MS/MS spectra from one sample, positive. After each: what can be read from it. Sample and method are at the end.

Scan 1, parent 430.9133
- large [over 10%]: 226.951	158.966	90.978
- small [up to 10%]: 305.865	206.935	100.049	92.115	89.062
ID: Likely inorganic or metal-containing ion. Estimated probability 0.80. Eluted at 11.2 min.

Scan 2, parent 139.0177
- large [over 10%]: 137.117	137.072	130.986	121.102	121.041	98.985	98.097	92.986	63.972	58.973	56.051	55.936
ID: Probably not a sample metabolite as such: calcium adduct ion, CaC4H7N2O+. This scan alone may not settle the call. Estimated probability 0.89. Eluted at 11.2 min.

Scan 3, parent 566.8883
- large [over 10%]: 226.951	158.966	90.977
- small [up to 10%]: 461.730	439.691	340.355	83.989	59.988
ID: Likely inorganic or metal-containing ion. Estimated probability 0.80. Eluted at 11.2 min.

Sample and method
Organism listed for the study: Law enforcement seizures, Powder
This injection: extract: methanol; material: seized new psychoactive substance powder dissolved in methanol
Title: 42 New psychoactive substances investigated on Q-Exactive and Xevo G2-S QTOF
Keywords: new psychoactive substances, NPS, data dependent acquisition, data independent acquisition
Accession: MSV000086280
